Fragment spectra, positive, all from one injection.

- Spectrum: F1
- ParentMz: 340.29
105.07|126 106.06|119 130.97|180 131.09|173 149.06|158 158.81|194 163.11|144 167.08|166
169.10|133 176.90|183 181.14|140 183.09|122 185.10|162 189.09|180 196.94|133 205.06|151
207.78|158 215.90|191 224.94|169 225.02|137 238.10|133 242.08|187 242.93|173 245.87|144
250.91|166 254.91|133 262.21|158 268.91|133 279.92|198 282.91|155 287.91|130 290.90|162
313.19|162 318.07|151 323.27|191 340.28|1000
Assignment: Best ion formula, uncertain: C20H38NO3+. A better scan would help confirm this. Retention time: 298 s.

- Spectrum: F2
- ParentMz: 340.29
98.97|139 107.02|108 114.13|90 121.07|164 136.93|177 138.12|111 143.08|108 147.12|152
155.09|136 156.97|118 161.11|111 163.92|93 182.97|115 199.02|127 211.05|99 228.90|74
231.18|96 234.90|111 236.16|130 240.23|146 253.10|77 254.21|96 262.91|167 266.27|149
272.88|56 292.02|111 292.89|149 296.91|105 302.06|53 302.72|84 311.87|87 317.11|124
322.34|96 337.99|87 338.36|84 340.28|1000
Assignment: Best ion formula, uncertain: C20H38NO3+. A better scan would help confirm this. Retention time: 311 s.

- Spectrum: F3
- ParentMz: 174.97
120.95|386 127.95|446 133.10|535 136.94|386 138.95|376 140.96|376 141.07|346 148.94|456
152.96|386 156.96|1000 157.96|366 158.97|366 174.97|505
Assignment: Likely inorganic or metal-containing ion. Confidence 0.65. Retention time: 329 s.

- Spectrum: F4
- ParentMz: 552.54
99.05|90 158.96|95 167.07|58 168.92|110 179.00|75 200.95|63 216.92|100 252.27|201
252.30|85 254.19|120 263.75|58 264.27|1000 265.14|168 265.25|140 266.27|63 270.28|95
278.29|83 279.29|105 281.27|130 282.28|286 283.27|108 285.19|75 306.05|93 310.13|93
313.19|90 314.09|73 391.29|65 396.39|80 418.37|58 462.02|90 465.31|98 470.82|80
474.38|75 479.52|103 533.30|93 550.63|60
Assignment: A weak lead: Cer 35:1;O2, C35H69NO3, [M+H]+. Confidence 0.65. Retention time: 683 s.

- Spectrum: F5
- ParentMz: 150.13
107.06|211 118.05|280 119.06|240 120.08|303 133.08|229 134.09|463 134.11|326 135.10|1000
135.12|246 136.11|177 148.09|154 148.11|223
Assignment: Best ion formula, uncertain: C10H16N+. A better scan would help confirm this. Retention time: 705 s.

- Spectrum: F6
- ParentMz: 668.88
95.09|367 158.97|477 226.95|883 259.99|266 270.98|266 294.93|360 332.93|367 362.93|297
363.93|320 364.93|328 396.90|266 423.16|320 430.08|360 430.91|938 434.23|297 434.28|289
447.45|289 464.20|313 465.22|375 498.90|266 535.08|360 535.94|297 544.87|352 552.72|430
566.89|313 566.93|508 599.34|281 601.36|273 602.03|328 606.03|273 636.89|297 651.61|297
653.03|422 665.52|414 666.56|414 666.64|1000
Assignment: Likely inorganic or metal-containing ion. Confidence 0.65. Retention time: 705 s.

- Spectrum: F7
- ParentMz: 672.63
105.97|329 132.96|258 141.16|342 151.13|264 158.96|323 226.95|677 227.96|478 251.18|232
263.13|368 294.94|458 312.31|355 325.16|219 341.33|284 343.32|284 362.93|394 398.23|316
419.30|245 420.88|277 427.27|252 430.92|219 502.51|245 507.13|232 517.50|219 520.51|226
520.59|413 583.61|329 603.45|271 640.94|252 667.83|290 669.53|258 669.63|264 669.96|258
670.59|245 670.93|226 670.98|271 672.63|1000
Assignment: Likely inorganic or metal-containing ion. Confidence 0.65. Retention time: 771 s.

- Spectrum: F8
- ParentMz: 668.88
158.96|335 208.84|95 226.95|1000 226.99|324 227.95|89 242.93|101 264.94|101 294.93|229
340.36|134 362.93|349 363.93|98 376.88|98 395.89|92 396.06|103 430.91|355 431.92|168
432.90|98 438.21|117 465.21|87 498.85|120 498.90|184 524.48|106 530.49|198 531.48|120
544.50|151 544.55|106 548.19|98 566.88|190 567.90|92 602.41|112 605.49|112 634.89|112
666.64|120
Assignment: Likely inorganic or metal-containing ion. Confidence 0.65. Retention time: 787 s.

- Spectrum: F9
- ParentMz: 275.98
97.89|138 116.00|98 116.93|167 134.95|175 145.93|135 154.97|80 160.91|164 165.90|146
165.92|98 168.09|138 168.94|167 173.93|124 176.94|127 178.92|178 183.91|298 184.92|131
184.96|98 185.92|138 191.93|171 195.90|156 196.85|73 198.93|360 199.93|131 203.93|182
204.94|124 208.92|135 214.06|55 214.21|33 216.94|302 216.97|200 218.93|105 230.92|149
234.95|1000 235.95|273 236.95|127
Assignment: Likely inorganic or metal-containing ion. Confidence 0.65. Retention time: 810 s.

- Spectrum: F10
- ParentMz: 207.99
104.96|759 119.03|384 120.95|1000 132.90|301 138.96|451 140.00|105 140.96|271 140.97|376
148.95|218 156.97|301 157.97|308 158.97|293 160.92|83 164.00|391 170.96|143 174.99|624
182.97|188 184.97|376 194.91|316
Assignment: Likely inorganic or metal-containing ion. Confidence 0.65. Retention time: 816 s.

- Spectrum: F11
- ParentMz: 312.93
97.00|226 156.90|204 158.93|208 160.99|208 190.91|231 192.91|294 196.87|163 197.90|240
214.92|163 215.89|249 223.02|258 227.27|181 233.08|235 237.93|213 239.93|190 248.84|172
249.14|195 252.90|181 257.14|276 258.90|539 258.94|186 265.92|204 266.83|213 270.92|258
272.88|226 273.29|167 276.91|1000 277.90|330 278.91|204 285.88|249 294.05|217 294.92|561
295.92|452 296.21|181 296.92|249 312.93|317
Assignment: Likely inorganic or metal-containing ion. Confidence 0.65. Retention time: 821 s.

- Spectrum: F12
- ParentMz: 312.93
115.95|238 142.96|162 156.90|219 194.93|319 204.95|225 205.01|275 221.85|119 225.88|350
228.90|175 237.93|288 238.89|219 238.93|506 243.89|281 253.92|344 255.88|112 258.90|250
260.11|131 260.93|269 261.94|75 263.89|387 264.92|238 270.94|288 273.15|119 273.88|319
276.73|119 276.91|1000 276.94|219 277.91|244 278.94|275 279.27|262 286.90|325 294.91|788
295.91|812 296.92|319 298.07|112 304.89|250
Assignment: Likely inorganic or metal-containing ion. Confidence 0.65. Retention time: 827 s.

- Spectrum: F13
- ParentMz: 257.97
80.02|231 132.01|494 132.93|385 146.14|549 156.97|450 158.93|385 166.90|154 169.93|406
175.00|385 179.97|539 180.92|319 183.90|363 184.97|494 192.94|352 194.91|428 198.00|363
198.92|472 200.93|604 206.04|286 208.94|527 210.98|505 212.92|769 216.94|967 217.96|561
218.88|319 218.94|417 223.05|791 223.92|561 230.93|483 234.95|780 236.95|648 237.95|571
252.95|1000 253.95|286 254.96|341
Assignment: Likely inorganic or metal-containing ion. Confidence 0.65. Retention time: 842 s.

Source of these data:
Species named by the depositors: Bryozoan and Tunicates
Acquired on: maXis
Study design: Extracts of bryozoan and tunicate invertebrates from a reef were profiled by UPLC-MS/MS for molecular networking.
Preparation in this study: Invertebrate extracts analysed by UPLC-MS/MS on a maXis instrument.
Method: UPLC-MS/MS, maXis
Material: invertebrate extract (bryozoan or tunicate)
Project: Moorea Reef Invertebrate Interactions UPLC MS/MS
